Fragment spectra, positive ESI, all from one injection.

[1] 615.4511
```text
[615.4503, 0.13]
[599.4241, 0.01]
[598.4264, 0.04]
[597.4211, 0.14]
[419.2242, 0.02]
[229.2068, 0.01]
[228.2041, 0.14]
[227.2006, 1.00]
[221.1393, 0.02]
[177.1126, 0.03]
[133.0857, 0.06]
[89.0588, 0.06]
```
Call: Low-mass fragments fit 133.0857 C6H13O3+, 89.0588 C4H9O2+. RT = 6.2 min

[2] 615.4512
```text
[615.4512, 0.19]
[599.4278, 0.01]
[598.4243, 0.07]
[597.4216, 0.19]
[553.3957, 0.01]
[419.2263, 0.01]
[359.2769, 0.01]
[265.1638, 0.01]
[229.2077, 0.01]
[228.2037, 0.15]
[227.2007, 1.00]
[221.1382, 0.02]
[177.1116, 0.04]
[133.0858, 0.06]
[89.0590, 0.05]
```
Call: Low-mass fragments fit 133.0858 C6H13O3+, 89.0590 C4H9O2+. RT = 6.3 min

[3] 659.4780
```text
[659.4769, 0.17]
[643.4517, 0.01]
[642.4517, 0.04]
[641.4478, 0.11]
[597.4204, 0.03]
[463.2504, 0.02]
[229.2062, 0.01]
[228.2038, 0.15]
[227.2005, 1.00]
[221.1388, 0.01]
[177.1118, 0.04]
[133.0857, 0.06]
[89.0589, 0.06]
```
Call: Low-mass fragments fit 133.0857 C6H13O3+, 89.0589 C4H9O2+. RT = 6.3 min

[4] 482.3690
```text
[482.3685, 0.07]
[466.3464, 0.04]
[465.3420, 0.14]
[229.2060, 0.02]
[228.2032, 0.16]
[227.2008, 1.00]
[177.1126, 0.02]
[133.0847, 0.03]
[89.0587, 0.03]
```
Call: [M+NH4]+ of C24H48O8; probably CCCCCCCCCCCC(=O)OCCOCCOCCOCCOCCOCCO or a near isomer. Likely class: Fatty Acyls. Estimated probability 0.77. RT = 6.3 min.
Candidates for C24H48O8 [M+NH4]+, with the chance of each: CCCCCCCCCCCC(=O)OCCOCCOCCOCCOCCOCCO: 0.77; something else: 0.23
Peak formulas, by exact mass: 227.2008 = C14H27O2+; 465.3420 = C24H49O8+; 482.3685 = C24H52NO8+ precursor

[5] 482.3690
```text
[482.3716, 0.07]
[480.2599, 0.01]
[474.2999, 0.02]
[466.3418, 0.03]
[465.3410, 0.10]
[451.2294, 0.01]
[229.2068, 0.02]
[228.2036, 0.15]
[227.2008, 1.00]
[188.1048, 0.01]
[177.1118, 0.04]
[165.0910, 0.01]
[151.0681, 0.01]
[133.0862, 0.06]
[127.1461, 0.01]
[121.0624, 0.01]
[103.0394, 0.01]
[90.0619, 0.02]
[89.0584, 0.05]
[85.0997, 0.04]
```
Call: [M+NH4]+ of C24H48O8; probably CCCCCCCCCCCC(=O)OCCOCCOCCOCCOCCOCCO or a near isomer. Likely class: Fatty Acyls. Estimated probability 0.77. RT = 6.3 min.
Candidates for C24H48O8 [M+NH4]+, with the chance of each: CCCCCCCCCCCC(=O)OCCOCCOCCOCCOCCOCCO: 0.77; something else: 0.23
Peak formulas, by exact mass: 89.0584 = C4H9O2+; 133.0862 = C6H13O3+; 227.2008 = C14H27O2+; 465.3410 = C24H49O8+; 482.3716 = C24H52NO8+ precursor

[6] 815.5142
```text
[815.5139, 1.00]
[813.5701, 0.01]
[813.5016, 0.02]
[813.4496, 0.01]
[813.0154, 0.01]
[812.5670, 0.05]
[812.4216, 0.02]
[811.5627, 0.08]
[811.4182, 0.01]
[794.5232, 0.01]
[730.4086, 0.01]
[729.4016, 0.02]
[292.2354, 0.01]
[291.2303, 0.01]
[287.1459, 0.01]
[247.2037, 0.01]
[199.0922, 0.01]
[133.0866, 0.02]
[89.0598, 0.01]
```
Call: Ion formula probably C41H76NaO14+. This ion alone may not settle the call. RT = 6.3 min

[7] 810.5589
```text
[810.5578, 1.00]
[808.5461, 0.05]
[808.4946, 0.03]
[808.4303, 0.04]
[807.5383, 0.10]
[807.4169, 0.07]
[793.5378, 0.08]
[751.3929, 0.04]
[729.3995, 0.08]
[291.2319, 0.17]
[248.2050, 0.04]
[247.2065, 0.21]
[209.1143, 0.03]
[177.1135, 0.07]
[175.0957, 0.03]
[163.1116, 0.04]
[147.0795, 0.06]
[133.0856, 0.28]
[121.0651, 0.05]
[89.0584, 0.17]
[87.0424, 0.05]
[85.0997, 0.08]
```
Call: Ion formula probably C41H80NO14+. A better scan would help confirm this. RT = 6.3 min

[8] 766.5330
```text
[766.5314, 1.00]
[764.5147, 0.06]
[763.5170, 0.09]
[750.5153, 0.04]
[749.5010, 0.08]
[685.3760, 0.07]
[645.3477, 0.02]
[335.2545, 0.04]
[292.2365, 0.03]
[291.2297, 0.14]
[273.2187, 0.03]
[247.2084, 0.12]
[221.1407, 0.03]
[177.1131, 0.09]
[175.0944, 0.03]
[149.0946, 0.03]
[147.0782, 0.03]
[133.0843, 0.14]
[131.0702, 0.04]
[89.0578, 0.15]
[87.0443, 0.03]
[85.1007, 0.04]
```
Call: Ion formula probably C39H76NO13+. RT = 6.3 min

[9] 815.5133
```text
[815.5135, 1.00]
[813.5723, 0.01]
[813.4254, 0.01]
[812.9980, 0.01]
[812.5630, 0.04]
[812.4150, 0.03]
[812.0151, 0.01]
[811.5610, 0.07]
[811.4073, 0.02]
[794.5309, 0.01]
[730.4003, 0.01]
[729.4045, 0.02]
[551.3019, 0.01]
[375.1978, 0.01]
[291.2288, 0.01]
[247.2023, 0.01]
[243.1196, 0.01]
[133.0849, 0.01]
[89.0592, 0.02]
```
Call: Ion formula probably C41H76NaO14+. This ion alone may not settle the call. RT = 6.3 min

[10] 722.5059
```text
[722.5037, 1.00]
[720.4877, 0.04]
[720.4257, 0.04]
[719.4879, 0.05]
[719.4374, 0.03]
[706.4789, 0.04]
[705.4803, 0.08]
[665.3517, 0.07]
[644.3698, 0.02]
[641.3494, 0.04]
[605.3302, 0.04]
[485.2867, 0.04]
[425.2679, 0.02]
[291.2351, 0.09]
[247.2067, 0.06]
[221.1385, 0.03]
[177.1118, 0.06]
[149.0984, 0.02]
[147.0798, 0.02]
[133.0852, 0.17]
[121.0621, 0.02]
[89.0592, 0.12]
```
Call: [M+NH4]+ of C37H68O12; best candidate, uncertain: CCCCCCCCCc1ccc(OCCOCCOCCOCCOCCOCCOCCOCCOCCOCCOCCO)cc1. RT = 6.4 min

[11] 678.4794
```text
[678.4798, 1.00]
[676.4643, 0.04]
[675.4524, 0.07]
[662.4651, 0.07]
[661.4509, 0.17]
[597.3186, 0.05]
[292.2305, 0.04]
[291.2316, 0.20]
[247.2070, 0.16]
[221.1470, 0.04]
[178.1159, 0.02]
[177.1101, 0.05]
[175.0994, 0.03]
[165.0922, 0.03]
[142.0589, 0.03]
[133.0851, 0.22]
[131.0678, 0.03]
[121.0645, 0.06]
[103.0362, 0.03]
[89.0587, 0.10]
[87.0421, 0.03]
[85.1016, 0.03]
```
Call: Ion C35H68NO11+, likely [M+NH4]+ of C35H64O11; structure open. Estimated probability 0.75. RT = 6.4 min.
Candidates for C35H64O11 [M+NH4]+, with the chance of each: CCCCCCCCCc1ccc(OCCOCCOCCOCCOCCOCCOCCOCCOCCOCCO)cc1: 0.26; CCCCCCC(C)(C)c1ccc(OCCOCCOCCOCCOCCOCCOCCOCCOCCOCCO)cc1: 0.19; something else: 0.55
Peak formulas, by exact mass: 85.1016 = C6H13+; 89.0587 = C4H9O2+; 121.0645 = C8H9O+; 133.0851 = C6H13O3+; 175.0994 = C11H13NO+•; 291.2316 = C19H31O2+; 661.4509 = C35H65O11+; 678.4798 = C35H68NO11+ precursor

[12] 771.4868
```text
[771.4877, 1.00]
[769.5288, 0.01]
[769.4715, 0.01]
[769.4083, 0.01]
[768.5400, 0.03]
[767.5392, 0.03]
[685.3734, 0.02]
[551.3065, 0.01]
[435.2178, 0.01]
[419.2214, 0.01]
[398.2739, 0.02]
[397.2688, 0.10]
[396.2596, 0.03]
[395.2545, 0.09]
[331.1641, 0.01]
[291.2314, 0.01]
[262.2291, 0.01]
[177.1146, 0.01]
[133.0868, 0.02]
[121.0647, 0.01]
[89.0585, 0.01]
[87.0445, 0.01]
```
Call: [M+Na]+ of C39H72O13; best candidate, uncertain: CCCCCCCCCc1ccc(OCCOCCOCCOCCOCCOCCOCCOCCOCCOCCOCCOCCO)cc1. This ion alone may not settle the call. Estimated probability 0.57. RT = 6.4 min.
Peak formulas, by exact mass: 87.0445 = C4H7O2+; 89.0585 = C4H9O2+; 121.0647 = C8H9O+; 291.2314 = C19H31O2+; 435.2178 = C18H36NaO10+; 551.3065 = C26H47O12+; 685.3734 = C33H58NaO13+; 771.4877 = C39H72NaO13+ precursor

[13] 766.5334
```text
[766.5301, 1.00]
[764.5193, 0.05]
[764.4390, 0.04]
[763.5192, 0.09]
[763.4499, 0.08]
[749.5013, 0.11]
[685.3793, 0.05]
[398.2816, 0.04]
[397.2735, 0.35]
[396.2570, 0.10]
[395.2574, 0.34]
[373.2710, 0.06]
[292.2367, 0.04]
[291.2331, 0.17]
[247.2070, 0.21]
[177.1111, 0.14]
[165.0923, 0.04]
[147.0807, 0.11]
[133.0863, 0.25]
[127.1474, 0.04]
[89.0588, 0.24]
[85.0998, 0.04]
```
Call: Ion formula probably C39H76NO13+. Estimated probability 0.75. RT = 6.4 min.
Peak formulas, by exact mass: 85.0998 = C6H13+; 89.0588 = C4H9O2+; 127.1474 = C9H19+; 133.0863 = C6H13O3+; 147.0807 = C10H11O+; 177.1111 = C8H17O4+; 373.2710 = C24H37O3+; 395.2574 = C26H35O3+; 396.2570 = C18H38NO8+; 397.2735 = C26H37O3+; 398.2816 = C29H36N+; 749.5013 = C39H73O13+; 766.5301 = C39H76NO13+ precursor

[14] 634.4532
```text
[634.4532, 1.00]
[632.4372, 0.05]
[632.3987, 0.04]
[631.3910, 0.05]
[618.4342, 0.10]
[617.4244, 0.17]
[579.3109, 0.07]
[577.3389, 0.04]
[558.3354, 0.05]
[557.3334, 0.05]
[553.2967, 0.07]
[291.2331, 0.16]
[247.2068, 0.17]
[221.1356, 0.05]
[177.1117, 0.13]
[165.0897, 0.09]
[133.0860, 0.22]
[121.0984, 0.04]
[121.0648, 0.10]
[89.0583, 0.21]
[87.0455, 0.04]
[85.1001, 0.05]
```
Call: [M+NH4]+ of C33H60O10; best candidate, uncertain: Nonoxynol-9, CCCCCCCCCc1ccc(OCCOCCOCCOCCOCCOCCOCCOCCOCCO)cc1. RT = 6.4 min

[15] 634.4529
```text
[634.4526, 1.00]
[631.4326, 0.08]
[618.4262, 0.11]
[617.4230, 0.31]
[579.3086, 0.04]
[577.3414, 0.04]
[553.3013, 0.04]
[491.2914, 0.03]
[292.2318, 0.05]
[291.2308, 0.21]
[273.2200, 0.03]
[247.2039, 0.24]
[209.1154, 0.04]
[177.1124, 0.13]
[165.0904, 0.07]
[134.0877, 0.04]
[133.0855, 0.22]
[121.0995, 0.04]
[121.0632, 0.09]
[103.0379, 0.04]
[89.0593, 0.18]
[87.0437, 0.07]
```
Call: [M+NH4]+ of C33H60O10; best candidate, uncertain: Nonoxynol-9, CCCCCCCCCc1ccc(OCCOCCOCCOCCOCCOCCOCCOCCOCCO)cc1. Likely class: Phenol ethers. Estimated probability 0.51. RT = 6.4 min.
Candidates for C33H60O10 [M+NH4]+, with the chance of each: Nonoxynol-9, CCCCCCCCCc1ccc(OCCOCCOCCOCCOCCOCCOCCOCCOCCO)cc1: 0.51; CCC(C)CCC(CC)c1ccc(OCCOCCOCCOCCOCCOCCOCCOCCOCCO)cc1: 0.07; CCC(C)CC(C)(CC)c1ccc(OCCOCCOCCOCCOCCOCCOCCOCCOCCO)cc1: 0.06; CCCCCCC(C)(C)c1ccc(OCCOCCOCCOCCOCCOCCOCCOCCOCCO)cc1: 0.05; something else: 0.31
Peak formulas, by exact mass: 87.0437 = C4H7O2+; 89.0593 = C4H9O2+; 103.0379 = C4H7O3+; 133.0855 = C6H13O3+; 165.0904 = C10H13O2+; 177.1124 = C8H17O4+; 209.1154 = C12H17O3+; 247.2039 = C17H27O+; 273.2200 = C19H29O+; 291.2308 = C19H31O2+; 617.4230 = C33H61O10+; 634.4526 = C33H64NO10+ precursor

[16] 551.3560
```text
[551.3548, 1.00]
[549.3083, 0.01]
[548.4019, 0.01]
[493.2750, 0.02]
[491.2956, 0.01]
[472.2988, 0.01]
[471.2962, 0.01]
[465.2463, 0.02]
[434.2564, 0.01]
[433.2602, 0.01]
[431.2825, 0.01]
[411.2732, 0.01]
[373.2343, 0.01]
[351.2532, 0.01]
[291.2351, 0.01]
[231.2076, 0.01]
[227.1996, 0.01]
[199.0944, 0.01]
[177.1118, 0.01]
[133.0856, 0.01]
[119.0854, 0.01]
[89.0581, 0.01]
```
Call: Ion formula probably C29H52NaO8+. This ion alone may not settle the call. Estimated probability 0.86. RT = 6.4 min.
Peak formulas, by exact mass: 119.0854 = C9H11+; 227.1996 = C14H27O2+; 351.2532 = C21H35O4+; 373.2343 = C21H34NaO4+; 411.2732 = C23H39O6+; 465.2463 = C23H38NaO8+; 471.2962 = C25H43O8+; 491.2956 = C26H44NaO7+; 493.2750 = C25H42NaO8+; 551.3548 = C29H52NaO8+ precursor

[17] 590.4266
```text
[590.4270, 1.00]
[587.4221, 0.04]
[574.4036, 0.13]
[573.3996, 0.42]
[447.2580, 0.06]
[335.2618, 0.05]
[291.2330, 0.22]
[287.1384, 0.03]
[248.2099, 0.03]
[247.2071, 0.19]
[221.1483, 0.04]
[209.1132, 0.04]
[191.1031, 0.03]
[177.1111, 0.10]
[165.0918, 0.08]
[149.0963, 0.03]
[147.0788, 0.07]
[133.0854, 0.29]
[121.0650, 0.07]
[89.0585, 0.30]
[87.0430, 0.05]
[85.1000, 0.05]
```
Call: [M+NH4]+ of C31H56O9; a weak lead is CCCCCCCCCc1ccc(OCCOCCOCCOCCOCCOCCOCCOCCO)cc1 or something close to it. Estimated probability 0.50. RT = 6.4 min.
Candidates for C31H56O9 [M+NH4]+, with the chance of each: CCCCCCC(C)(C)c1ccc(OCCOCCOCCOCCOCCOCCOCCOCCO)cc1: 0.19; CCCCCCCCCc1ccc(OCCOCCOCCOCCOCCOCCOCCOCCO)cc1: 0.18; something else: 0.63
Peak formulas, by exact mass: 85.1000 = C6H13+; 87.0430 = C4H7O2+; 121.0650 = C8H9O+; 149.0963 = C10H13O+; 447.2580 = C22H39O9+; 573.3996 = C31H57O9+; 590.4270 = C31H60NO9+ precursor

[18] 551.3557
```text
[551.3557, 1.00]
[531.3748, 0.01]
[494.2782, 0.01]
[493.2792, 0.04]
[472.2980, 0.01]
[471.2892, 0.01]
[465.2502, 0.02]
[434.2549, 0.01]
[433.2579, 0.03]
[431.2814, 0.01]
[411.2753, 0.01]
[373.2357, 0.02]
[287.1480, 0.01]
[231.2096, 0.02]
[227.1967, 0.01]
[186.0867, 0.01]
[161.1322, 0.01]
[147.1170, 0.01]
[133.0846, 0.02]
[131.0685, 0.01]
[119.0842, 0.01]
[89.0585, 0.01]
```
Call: Composition C29H52NaO8+; not identified further. This ion alone may not settle the call. RT = 6.4 min

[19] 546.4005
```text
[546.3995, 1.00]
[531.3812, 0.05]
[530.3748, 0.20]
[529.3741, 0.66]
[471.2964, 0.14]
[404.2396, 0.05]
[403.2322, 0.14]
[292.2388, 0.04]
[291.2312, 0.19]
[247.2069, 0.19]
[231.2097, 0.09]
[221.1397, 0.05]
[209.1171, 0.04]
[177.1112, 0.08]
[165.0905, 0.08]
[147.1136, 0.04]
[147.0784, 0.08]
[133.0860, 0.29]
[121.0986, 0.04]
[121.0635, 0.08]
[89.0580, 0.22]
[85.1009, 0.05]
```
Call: [M+NH4]+ of C29H52O8; a weak lead is CCCCCCCCCc1ccc(OCCOCCOCCOCCOCCOCCOCCO)cc1 or something close to it. Estimated probability 0.52. RT = 6.4 min.
Candidates for C29H52O8 [M+NH4]+, with the chance of each: CCCCCCC(C)(C)c1ccc(OCCOCCOCCOCCOCCOCCOCCO)cc1: 0.21; CCCCCCCCCc1ccc(OCCOCCOCCOCCOCCOCCOCCO)cc1: 0.12; something else: 0.67
Peak formulas, by exact mass: 85.1009 = C6H13+; 121.0635 = C8H9O+; 165.0905 = C10H13O2+; 209.1171 = C12H17O3+; 231.2097 = C17H27+; 291.2312 = C19H31O2+; 403.2322 = C20H35O8+; 529.3741 = C29H53O8+; 546.3995 = C29H56NO8+ precursor

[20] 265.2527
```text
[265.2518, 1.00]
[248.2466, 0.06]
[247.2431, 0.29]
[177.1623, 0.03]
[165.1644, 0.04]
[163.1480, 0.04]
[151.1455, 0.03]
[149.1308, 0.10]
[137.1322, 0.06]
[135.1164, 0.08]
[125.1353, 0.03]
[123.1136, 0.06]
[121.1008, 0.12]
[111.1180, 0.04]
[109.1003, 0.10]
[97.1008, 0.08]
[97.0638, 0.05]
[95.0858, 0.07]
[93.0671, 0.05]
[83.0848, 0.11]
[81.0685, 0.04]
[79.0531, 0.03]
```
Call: Composition C18H33O+; not identified further. Likely class: Fatty Acyls. Estimated probability 1.00. RT = 6.5 min.
Peak formulas, by exact mass: 79.0531 = C6H7+; 81.0685 = C6H9+; 83.0848 = C6H11+; 95.0858 = C7H11+; 97.0638 = C6H9O+; 97.1008 = C7H13+; 109.1003 = C8H13+; 121.1008 = C9H13+; 135.1164 = C10H15+; 137.1322 = C10H17+; 163.1480 = C12H19+; 177.1623 = C13H21+; 265.2518 = C18H33O+ precursor

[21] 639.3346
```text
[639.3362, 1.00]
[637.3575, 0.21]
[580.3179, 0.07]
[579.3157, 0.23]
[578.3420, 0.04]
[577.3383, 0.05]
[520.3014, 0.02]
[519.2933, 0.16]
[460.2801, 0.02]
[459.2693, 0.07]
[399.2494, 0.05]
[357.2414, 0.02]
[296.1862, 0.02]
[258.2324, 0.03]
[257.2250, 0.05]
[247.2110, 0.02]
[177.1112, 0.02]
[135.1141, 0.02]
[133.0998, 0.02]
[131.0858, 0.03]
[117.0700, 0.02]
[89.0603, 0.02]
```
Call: Ion formula probably C31H52NaO12+. A better scan would help confirm this. Estimated probability 0.79. RT = 6.5 min.
Peak formulas, by exact mass: 89.0603 = C4H9O2+; 117.0700 = C9H9+; 131.0858 = C10H11+; 133.0998 = C10H13+; 177.1112 = C8H17O4+; 257.2250 = C19H29+; 357.2414 = C23H33O3+; 399.2494 = C23H36NaO4+; 459.2693 = C25H40NaO6+; 578.3420 = C30H51NaO9+•; 579.3157 = C31H47O10+; 639.3362 = C31H52NaO12+ precursor

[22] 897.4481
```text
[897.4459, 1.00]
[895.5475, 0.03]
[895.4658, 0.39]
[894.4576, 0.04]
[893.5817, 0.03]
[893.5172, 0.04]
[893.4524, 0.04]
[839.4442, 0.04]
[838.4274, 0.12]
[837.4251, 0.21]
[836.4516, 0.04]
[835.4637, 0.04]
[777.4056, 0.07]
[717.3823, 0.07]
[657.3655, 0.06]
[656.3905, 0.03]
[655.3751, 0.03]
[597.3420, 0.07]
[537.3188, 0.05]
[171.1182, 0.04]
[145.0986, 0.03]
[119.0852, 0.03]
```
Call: Ion formula probably C43H70NaO18+. A better scan would help confirm this. Estimated probability 0.70. RT = 6.5 min.
Peak formulas, by exact mass: 119.0852 = C9H11+; 655.3751 = C36H56NaO9+; 777.4056 = C41H61O14+; 836.4516 = C42H69NaO15+•; 839.4442 = C43H67O16+; 897.4459 = C43H70NaO18+ precursor

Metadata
Source: Homo sapiens
Acquired on: maXis
Study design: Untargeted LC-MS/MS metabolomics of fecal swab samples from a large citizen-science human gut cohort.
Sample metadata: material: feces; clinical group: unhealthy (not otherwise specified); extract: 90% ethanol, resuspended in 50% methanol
Study: AmericanGut3K dataset
Accession: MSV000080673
